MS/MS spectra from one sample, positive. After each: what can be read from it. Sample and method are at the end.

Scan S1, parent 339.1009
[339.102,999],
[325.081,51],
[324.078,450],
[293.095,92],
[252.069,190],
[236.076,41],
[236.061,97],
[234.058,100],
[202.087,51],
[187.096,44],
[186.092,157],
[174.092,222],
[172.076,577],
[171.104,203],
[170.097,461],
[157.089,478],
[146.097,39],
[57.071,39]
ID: [M+H]+ of C15H18N2O5S; best candidate, uncertain: CN(C)c1cccc2c(S(=O)(=O)NC(CO)C(=O)O)cccc12. RT = 10.8 min.
Peak assignments: 57.071 C4H9+ | 146.097 C10H12N+ | 157.089 C11H11N+• | 172.076 C11H10NO+ | 186.092 C12H12NO+ | 202.087 C12H12NO2+ | 252.069 C12H14NO3S+ loss of C3H5NO2 | 324.078 C14H16N2O5S+• | 339.102 precursor
Ranked candidates for C15H18N2O5S [M+H]+: CN(C)c1cccc2c(S(=O)(=O)NC(CO)C(=O)O)cccc12, p=0.56 | none of these, p=0.44

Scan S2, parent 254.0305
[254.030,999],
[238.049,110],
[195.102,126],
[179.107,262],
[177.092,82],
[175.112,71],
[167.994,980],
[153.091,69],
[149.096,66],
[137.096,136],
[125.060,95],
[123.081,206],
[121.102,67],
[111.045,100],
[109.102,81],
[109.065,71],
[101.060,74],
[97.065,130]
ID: Tentative composition C11H12NO2S2+. RT = 10.8 min.
Peak assignments: 97.065 C6H9O+ | 101.060 C5H9O2+ | 109.065 C7H9O+ | 111.045 C6H7O2+ | 123.081 C8H11O+ | 125.060 C7H9O2+ | 167.994 C7H6NS2+ loss of C4H6O2 | 254.030 precursor

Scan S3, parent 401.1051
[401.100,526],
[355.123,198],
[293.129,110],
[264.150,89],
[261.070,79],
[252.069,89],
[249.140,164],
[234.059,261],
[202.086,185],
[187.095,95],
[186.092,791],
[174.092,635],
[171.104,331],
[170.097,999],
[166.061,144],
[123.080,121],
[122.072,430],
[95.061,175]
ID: By mass alone: 122.072 C6H8N3+, 95.061 C5H7N2+. RT = 10.8 min

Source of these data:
Source given for the study: environmental samples
Method: amino acid targeted analysis
Material: fracking fluid
Project: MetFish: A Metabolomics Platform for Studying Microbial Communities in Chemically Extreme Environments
